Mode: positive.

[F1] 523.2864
523.2859|100 (C22H40N6NaO7+ (precursor))
86.0966|73 (C5H12N+)
424.2173|48 (C17H31N5NaO6+ loss of C5H9NO)
70.0654|46 (C4H8N+)
353.1801|32 (C14H26N4NaO5+)
120.0809|27 (C8H10N+)
72.0811|27 (C4H10N+)
129.1025|23
84.0809|22 (C5H10N+)
84.0446|18 (C4H6NO+)
110.0714|17 (C5H8N3+)
307.1736|13
102.0551|13 (C4H8NO2+)
136.0761|13 (C8H10NO+)
147.1126|12 (C6H15N2O2+)
133.0610|11 (C4H9N2O3+)
235.1075|11 (C12H15N2O3+)
74.0603|11 (C3H8NO+)
130.0864|8 (C6H12NO2+)
130.0498|8 (C5H8NO3+)
169.0588|8 (C5H10N2NaO3+)
201.1234|8 (C9H17N2O3+)
60.0448|6 (C2H6NO+)
87.0555|6 (C3H7N2O+)
88.0395|6 (C3H6NO2+)
129.0659|6 (C5H9N2O2+)
173.1283|6 (C8H17N2O2+)
147.0766|6 (C5H11N2O3+)
Interpretation: Likely formula C22H40N6O7 ([M+Na]+, ion C22H40N6NaO7+). This ion alone may not settle the call. (p = 0.75). tR 125 s.

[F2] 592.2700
86.0966|100 (C5H12N+)
147.0766|70 (C5H11N2O3+)
70.0655|57 (C4H8N+)
104.0529|56
130.0501|38 (C5H8NO3+)
215.1397|34 (C10H19N2O3+)
143.0818|32 (C6H11N2O2+)
243.1339|30 (C11H19N2O4+)
102.0549|29 (C4H8NO2+)
72.0811|28 (C4H10N+)
129.1023|27
84.0810|23 (C5H10N+)
84.0446|22 (C4H6NO+)
148.0607|20 (C5H10NO4+)
203.0853|19 (C16H11+)
110.0714|19 (C5H8N3+)
175.0903|17
56.0500|16 (C3H6N+)
159.0915|15 (C10H11N2+)
173.1286|14 (C8H17N2O2+)
136.0760|14 (C8H10NO+)
101.0711|14 (C4H9N2O+)
260.1617|13
191.0853|13 (C15H11+)
219.0985|13
197.1288|12 (C10H17N2O2+)
129.0659|8 (C5H9N2O2+)
418.2112|8
Interpretation: Ion formula probably C26H38N7O9+. This ion alone may not settle the call. (p = 0.64). tR 123 s.

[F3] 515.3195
72.0811|100 (C4H10N+)
70.0655|52 (C4H8N+)
171.1492|31 (C9H19N2O+)
86.0965|27 (C5H12N+)
129.1025|26
228.1347|24 (C10H18N3O3+)
199.1443|23 (C10H19N2O2+)
229.1553|21 (C11H21N2O3+)
84.0810|20 (C5H10N+)
327.2029|19 (C15H27N4O4+)
157.0975|10 (C7H13N2O2+)
84.0446|9 (C4H6NO+)
189.1240|9 (C8H17N2O3+)
110.0713|9 (C5H8N3+)
116.0709|9 (C5H10NO2+)
74.0603|8 (C3H8NO+)
299.2083|8 (C14H27N4O3+)
398.2778|6
171.1131|6 (C8H15N2O2+)
426.2724|6 (C20H36N5O5+ loss of C3H7NO2)
120.0808|5 (C8H10N+)
185.1651|5 (C10H21N2O+)
187.1077|5 (C8H15N2O3+)
183.1135|4 (C9H15N2O2+)
Interpretation: Likely formula C23H42N6O7 ([M+H]+, ion C23H43N6O7+). Class: Carboxylic acids and derivatives. (p = 0.80). tR 116 s.
Ranked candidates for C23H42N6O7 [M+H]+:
CC(NC(=O)C(NC(=O)C(C)NC(=O)CNC(=O)C(NC(=O)C(N)C(C)C)C(C)C)C(C)C)C(=O)O (in silico): 0.13
none of these: 0.87

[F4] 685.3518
156.0769|100 (C6H10N3O2+)
110.0713|59 (C5H8N3+)
173.1287|41 (C8H17N2O2+)
86.0964|30 (C5H12N+)
70.0655|25 (C4H8N+)
136.0759|22 (C8H10NO+)
270.1443|9 (C12H20N3O4+)
201.1238|8 (C9H17N2O3+)
217.0818|8 (C8H13N2O5+)
104.0534|7
84.0808|7 (C5H10N+)
72.0812|6 (C4H10N+)
269.1609|5
520.2559|5
394.1260|5 (C17H20N3O8+)
60.0449|5 (C2H6NO+)
169.1335|4 (C9H17N2O+)
Interpretation: Likely formula C29H48N8O11 ([M+H]+, ion C29H49N8O11+). (p = 0.77). tR 116 s.

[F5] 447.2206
169.0973|100 (C8H13N2O2+)
86.0966|93 (C5H12N+)
70.0655|69 (C4H8N+)
72.0811|57 (C4H10N+)
141.1023|51 (C7H13N2O+)
136.0758|46 (C8H10NO+)
116.0706|38 (C5H10NO2+)
332.1606|24 (C17H22N3O4+)
279.1342|22 (C14H19N2O4+)
84.0810|18 (C5H10N+)
201.1233|18 (C9H17N2O3+)
129.1022|17
84.0445|17 (C4H6NO+)
74.0603|16 (C3H8NO+)
173.1291|16 (C8H17N2O2+)
199.1807|15 (C11H23N2O+)
203.1027|12 (C8H15N2O4+)
102.0548|12 (C4H8NO2+)
110.0716|10 (C5H8N3+)
221.1140|10 (C8H17N2O5+)
87.0555|9 (C3H7N2O+)
243.1341|8 (C11H19N2O4+)
217.0821|7 (C8H13N2O5+)
447.2253|7 (C20H32N4NaO6+ (precursor))
229.1187|7 (C10H17N2O4+)
120.0656|7 (C4H10NO3+)
120.0809|7 (C8H10N+)
130.0499|6 (C5H8NO3+)
Interpretation: Ion formula probably C20H32N4NaO6+. This ion alone may not settle the call. (p = 0.87). tR 117 s.

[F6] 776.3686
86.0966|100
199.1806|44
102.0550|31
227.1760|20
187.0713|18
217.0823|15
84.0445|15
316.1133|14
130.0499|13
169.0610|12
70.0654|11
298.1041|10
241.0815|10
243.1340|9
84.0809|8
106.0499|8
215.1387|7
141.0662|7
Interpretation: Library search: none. No formula scored well. Fragments with one fitting formula: 169.0610 C7H9N2O3+, 141.0662 C6H9N2O2+, 130.0499 C5H8NO3+, 106.0499 C3H8NO3+, 102.0550 C4H8NO2+, 86.0966 C5H12N+, 84.0809 C5H10N+, 84.0445 C4H6NO+, 70.0654 C4H8N+. tR 125 s.

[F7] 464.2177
86.0966|100 (C5H12N+)
202.0824|18 (C7H12N3O4+)
174.0876|15 (C6H12N3O3+)
315.1663|14 (C13H23N4O5+)
297.1557|12 (C13H21N4O4+)
184.0720|12 (C7H10N3O3+)
263.1427|11 (C11H23N2O3S+)
173.1287|9 (C8H17N2O2+)
150.0586|9 (C5H12NO2S+)
157.0609|8 (C6H9N2O3+)
70.0655|8 (C4H8N+)
72.0812|7 (C4H10N+)
87.0554|6 (C3H7N2O+)
238.1186|5 (C11H16N3O3+)
156.0770|5 (C6H10N3O2+)
60.0448|5 (C2H6NO+)
115.0504|5 (C4H7N2O2+)
129.0659|5 (C5H9N2O2+)
279.1456|4 (C13H19N4O3+)
104.0529|4 (C4H10NS+)
129.1022|4
298.1373|4
110.0713|4 (C5H8N3+)
Interpretation: Likely formula C18H33N5O7S ([M+H]+, ion C18H34N5O7S+). Class: Polypeptides. (p = 0.85). tR 119 s.
Ranked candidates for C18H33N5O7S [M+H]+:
CCC(C)C(NC(=O)C(CO)NC(=O)C(N)CC(N)=O)C(=O)NC(CCSC)C(=O)O (in silico): 0.10
CSCCC(NC(=O)C(CC(C)C)NC(=O)C(CO)NC(=O)C(N)CC(N)=O)C(=O)O (in silico): 0.06
none of these: 0.84

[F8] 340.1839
340.1847|100 (C14H27N3NaO5+ (precursor))
227.1003|49 (C8H16N2NaO4+)
86.0966|47 (C5H12N+)
70.0655|46 (C4H8N+)
110.0715|28 (C5H8N3+)
84.0809|27 (C5H10N+)
129.1024|27
120.0809|27 (C8H10N+)
156.0770|24 (C6H10N3O2+)
72.0811|23 (C4H10N+)
196.1446|16 (C10H18N3O+)
84.0446|14 (C4H6NO+)
83.0606|10 (C4H7N2+)
128.0319|9 (C3H7NNaO3+)
60.0448|9 (C2H6NO+)
182.1288|8 (C9H16N3O+)
116.0704|7 (C5H10NO2+)
201.1232|7 (C9H17N2O3+)
102.0550|7 (C4H8NO2+)
136.0757|7 (C8H10NO+)
154.0838|7 (C6H13NNaO2+)
197.1285|6 (C10H17N2O2+)
183.1126|6 (C9H15N2O2+)
197.0897|6 (C7H14N2NaO3+)
56.0499|6 (C3H6N+)
181.0956|6 (C7H14N2NaO2+)
130.0858|5 (C6H12NO2+)
310.1737|5 (C13H25N3NaO4+ loss of CH2O)
Interpretation: Likely formula C14H27N3O5 ([M+Na]+, ion C14H27N3NaO5+). (p = 0.74). tR 119 s.

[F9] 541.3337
70.0655|100 (C4H8N+)
86.0965|67 (C5H12N+)
244.1658|45 (C11H22N3O3+)
129.1022|38
84.0810|30 (C5H10N+)
110.0716|29 (C5H8N3+)
72.0811|25 (C4H10N+)
167.0814|22 (C8H11N2O2+)
185.0917|20 (C8H13N2O3+)
136.0758|14 (C8H10NO+)
147.1130|14 (C6H15N2O2+)
226.1558|13 (C11H20N3O2+)
84.0446|12 (C4H6NO+)
156.0771|10 (C6H10N3O2+)
157.0975|10 (C7H13N2O2+)
101.0711|9 (C4H9N2O+)
102.0552|9 (C4H8NO2+)
169.0969|8 (C8H13N2O2+)
141.1021|8 (C7H13N2O+)
120.0811|5 (C8H10N+)
183.0748|5
173.1292|5 (C8H17N2O2+)
280.1665|4 (C14H22N3O3+)
Interpretation: Ion formula probably C25H45N6O7+. A better scan would help confirm this. (p = 0.85). tR 124 s.

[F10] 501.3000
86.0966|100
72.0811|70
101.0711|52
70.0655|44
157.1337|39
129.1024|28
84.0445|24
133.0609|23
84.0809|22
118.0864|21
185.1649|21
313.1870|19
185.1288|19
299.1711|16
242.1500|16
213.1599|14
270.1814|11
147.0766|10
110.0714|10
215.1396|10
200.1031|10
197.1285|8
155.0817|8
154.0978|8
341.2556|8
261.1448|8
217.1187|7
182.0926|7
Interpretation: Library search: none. No formula scored well. Fragments with one fitting formula: 157.1337 C8H17N2O+, 155.0817 C7H11N2O2+, 154.0978 C7H12N3O+, 147.0766 C5H11N2O3+, 118.0864 C5H12NO2+, 110.0714 C5H8N3+, 101.0711 C4H9N2O+, 86.0966 C5H12N+, 84.0809 C5H10N+, 84.0445 C4H6NO+, 72.0811 C4H10N+, 70.0655 C4H8N+. tR 124 s.

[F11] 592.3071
592.3074|100 (C25H43N7NaO8+ (precursor))
493.2387|52 (C20H34N6NaO7+ loss of C5H9NO)
350.1804|26
396.1862|23 (C15H27N5NaO6+)
325.1482|12
86.0966|8 (C5H12N+)
70.0655|8 (C4H8N+)
279.1428|7
494.2427|5
101.0712|5 (C4H9N2O+)
84.0445|4 (C4H6NO+)
72.0811|4 (C4H10N+)
129.1025|4
102.0553|3 (C4H8NO2+)
337.1474|3
378.1730|3 (C12H24N7O7+)
84.0809|3 (C5H10N+)
104.0529|3
307.1389|3
120.0806|3 (C8H10N+)
266.1125|2
351.1823|2
110.0714|2 (C5H8N3+)
Interpretation: Ion formula probably C25H43N7NaO8+. (p = 0.59). tR 127 s.

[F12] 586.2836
70.0655|100 (C4H8N+)
212.1033|28 (C9H14N3O3+)
86.0967|12 (C5H12N+)
84.0809|10 (C5H10N+)
455.1880|10 (C18H27N6O8+)
283.1397|9
129.1022|8
110.0714|8 (C5H8N3+)
414.2345|7
438.1617|7 (C18H24N5O8+)
167.0817|7 (C8H11N2O2+)
127.0868|7 (C6H11N2O+)
224.1031|7 (C10H14N3O3+)
339.1303|7
72.0811|7 (C4H10N+)
155.0820|7 (C7H11N2O2+)
238.1177|6
184.1083|6 (C8H14N3O2+)
187.1076|6 (C8H15N2O3+)
115.0868|6 (C5H11N2O+)
252.0986|5
367.1222|5 (C10H19N6O9+)
410.1680|5 (C17H24N5O7+)
392.1570|4
87.0554|4 (C3H7N2O+)
Interpretation: Ion formula probably C24H40N7O10+. This spectrum alone may not be enough to confirm it. (p = 0.63). tR 125 s.

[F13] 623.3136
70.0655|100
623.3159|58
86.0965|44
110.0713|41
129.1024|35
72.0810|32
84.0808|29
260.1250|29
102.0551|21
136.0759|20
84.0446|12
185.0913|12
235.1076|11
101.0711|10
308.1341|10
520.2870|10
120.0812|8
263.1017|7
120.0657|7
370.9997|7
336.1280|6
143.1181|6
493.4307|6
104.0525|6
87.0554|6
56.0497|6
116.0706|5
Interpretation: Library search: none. No formula scored well. Fragments with one fitting formula: 143.1181 C7H15N2O+, 136.0759 C8H10NO+, 120.0812 C8H10N+, 120.0657 C4H10NO3+, 110.0713 C5H8N3+, 102.0551 C4H8NO2+, 101.0711 C4H9N2O+, 87.0554 C3H7N2O+, 86.0965 C5H12N+, 84.0808 C5H10N+, 84.0446 C4H6NO+, 72.0810 C4H10N+, 70.0655 C4H8N+, 56.0497 C3H6N+. tR 122 s.

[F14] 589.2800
86.0966|100 (C5H12N+)
70.0655|81 (C4H8N+)
72.0810|45 (C4H10N+)
244.1297|41 (C10H18N3O4+)
129.1024|33
229.1554|27 (C11H21N2O3+)
84.0811|26 (C5H10N+)
147.0768|25 (C5H11N2O3+)
84.0446|22 (C4H6NO+)
101.0710|18 (C4H9N2O+)
102.0553|17 (C4H8NO2+)
110.0713|16 (C5H8N3+)
215.1393|15 (C10H19N2O3+)
173.0920|7 (C7H13N2O3+)
130.0502|7 (C5H8NO3+)
169.0974|7 (C8H13N2O2+)
187.1083|7 (C8H15N2O3+)
201.1240|7 (C9H17N2O3+)
201.0867|6 (C8H13N2O4+)
120.0811|6 (C8H10N+)
213.1601|6 (C11H21N2O2+)
185.0933|6 (C8H13N2O3+)
156.0773|6 (C6H10N3O2+)
185.1652|5 (C10H21N2O+)
74.0602|5 (C3H8NO+)
200.1028|5 (C8H14N3O3+)
170.0934|5 (C7H12N3O2+)
213.0869|4 (C9H13N2O4+)
Interpretation: Likely formula C24H40N6O11 ([M+H]+, ion C24H41N6O11+). A better scan would help confirm this. (p = 0.74). tR 119 s.

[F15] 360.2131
86.0966|100 (C5H12N+)
72.0811|58 (C4H10N+)
183.1130|36 (C9H15N2O2+)
132.1020|34 (C6H14NO2+)
201.1236|33 (C9H17N2O3+)
129.1024|20
118.0863|18 (C5H12NO2+)
84.0446|17 (C4H6NO+)
70.0655|17 (C4H8N+)
84.0810|16 (C5H10N+)
197.1287|14 (C10H17N2O2+)
102.0550|13 (C4H8NO2+)
215.1398|11 (C10H19N2O3+)
110.0715|8 (C5H8N3+)
211.1080|8 (C10H15N2O3+)
129.0659|6 (C5H9N2O2+)
120.0812|6 (C8H10N+)
196.1447|5 (C10H18N3O+)
185.1654|5 (C10H21N2O+)
229.1187|5 (C10H17N2O4+)
182.1290|4 (C9H16N3O+)
138.0915|4 (C8H12NO+)
Interpretation: Tentatively Glu-Val-Leu, CC(C)CC(NC(=O)C(NC(=O)C(N)CCC(=O)O)C(C)C)C(=O)O or a related isomer (C16H29N3O6, [M+H]+). Class: Polypeptides. (p = 0.52). tR 122 s.
Ranked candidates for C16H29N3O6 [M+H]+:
Glu-Val-Ile, CCC(C)C(NC(=O)C(NC(=O)C(N)CCC(=O)O)C(C)C)C(=O)O: 0.30
Glu-Val-Leu, CC(C)CC(NC(=O)C(NC(=O)C(N)CCC(=O)O)C(C)C)C(=O)O: 0.10
none of these: 0.60

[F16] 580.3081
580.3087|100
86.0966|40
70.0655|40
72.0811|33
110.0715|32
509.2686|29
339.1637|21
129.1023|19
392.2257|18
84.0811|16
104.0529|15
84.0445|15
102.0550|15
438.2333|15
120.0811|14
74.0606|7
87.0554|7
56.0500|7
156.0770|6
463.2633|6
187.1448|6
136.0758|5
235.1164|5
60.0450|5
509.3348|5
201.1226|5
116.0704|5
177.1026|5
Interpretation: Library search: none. No formula scored well. Fragments with one fitting formula: 156.0770 C6H10N3O2+, 136.0758 C8H10NO+, 120.0811 C8H10N+, 116.0704 C5H10NO2+, 110.0715 C5H8N3+, 102.0550 C4H8NO2+, 87.0554 C3H7N2O+, 86.0966 C5H12N+, 84.0811 C5H10N+, 84.0445 C4H6NO+, 74.0606 C3H8NO+, 72.0811 C4H10N+, 70.0655 C4H8N+, 60.0450 C2H6NO+, 56.0500 C3H6N+. tR 120 s.

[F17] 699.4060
70.0655|100 (C4H8N+)
244.1657|68 (C11H22N3O3+)
167.0816|59 (C8H11N2O2+)
86.0965|42 (C5H12N+)
185.0923|38 (C8H13N2O3+)
129.1022|31
147.1127|24 (C6H15N2O2+)
84.0810|22 (C5H10N+)
325.1515|16
280.1662|14 (C14H22N3O3+)
157.0972|13 (C7H13N2O2+)
226.1558|12 (C11H20N3O2+)
270.1815|11 (C13H24N3O3+)
699.3988|11 (C31H55N8O10+ (precursor))
130.0865|10 (C6H12NO2+)
341.2175|10
438.2321|10
110.0710|7 (C5H8N3+)
170.0920|5 (C7H12N3O2+)
131.0816|4 (C5H11N2O2+)
159.0770|4 (C6H11N2O3+)
Interpretation: Ion formula probably C31H55N8O10+. (p = 0.72). tR 122 s.

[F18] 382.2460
110.0713|100 (C5H8N3+)
86.0965|64 (C5H12N+)
70.0655|59 (C4H8N+)
129.1023|41
84.0809|37 (C5H10N+)
223.1556|31 (C11H19N4O+)
251.1504|30 (C12H19N4O2+)
173.1286|28 (C8H17N2O2+)
156.0770|27 (C6H10N3O2+)
120.0809|23 (C8H10N+)
127.0867|19 (C6H11N2O+)
84.0446|18 (C4H6NO+)
72.0811|15 (C4H10N+)
178.1340|14 (C10H16N3+)
136.0759|12 (C8H10NO+)
155.0816|11 (C7H11N2O2+)
60.0449|11 (C2H6NO+)
102.0550|9 (C4H8NO2+)
74.0604|8 (C3H8NO+)
382.2500|8
282.1418|7
130.0866|6 (C6H12NO2+)
201.1232|6 (C9H17N2O3+)
87.0554|6 (C3H7N2O+)
138.0665|6 (C6H8N3O+)
269.1609|6 (C12H21N4O3+)
56.0500|6 (C3H6N+)
88.0395|5 (C3H6NO2+)
Interpretation: Tentatively CCC(C)C(NC(=O)C(Cc1cnc[nH]1)NC(=O)C(N)CC(C)C)C(=O)O or a related isomer (C18H31N5O4, [M+H]+). Class: Polypeptides. (p = 0.52). tR 124 s.

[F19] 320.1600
86.0966|100 (C5H12N+)
143.1181|46 (C7H15N2O+)
70.0655|45 (C4H8N+)
150.0585|30
72.0811|23 (C4H10N+)
84.0809|17 (C5H10N+)
173.0923|16 (C7H13N2O3+)
129.1023|14
110.0713|14 (C5H8N3+)
84.0447|12 (C4H6NO+)
207.0796|11 (C13H9N3+•)
120.0810|11 (C8H10N+)
171.1126|11 (C8H15N2O2+)
104.0528|9
188.0708|8 (C11H10NO2+)
133.0317|7
75.0556|7 (C2H7N2O+)
60.0448|6 (C2H6NO+)
159.1130|6 (C7H15N2O2+)
136.0759|5 (C8H10NO+)
160.1163|5
69.0702|5 (C5H9+)
102.0550|5 (C4H8NO2+)
156.0768|5 (C6H10N3O2+)
Interpretation: Tentatively Pro-Gly-Phe, O=C(CNC(=O)C1CCCN1)NC(Cc1ccccc1)C(=O)O or a related isomer (C16H21N3O4, [M+H]+). A better scan would help confirm this. (p = 0.58). tR 116 s.
Ranked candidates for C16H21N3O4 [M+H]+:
Pro-Gly-Phe, O=C(CNC(=O)C1CCCN1)NC(Cc1ccccc1)C(=O)O: 0.58
none of these: 0.42

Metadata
Organism or sample type: Mus musculus
Instrument: Q Exactive
Study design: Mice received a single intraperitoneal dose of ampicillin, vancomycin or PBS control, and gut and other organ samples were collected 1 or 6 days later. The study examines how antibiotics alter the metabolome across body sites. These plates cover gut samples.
Material: duodenum
Method: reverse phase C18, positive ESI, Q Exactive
Extract: methanol-water (1:1)
Dataset: ABX 3D Mouse Plates 1-16
Repository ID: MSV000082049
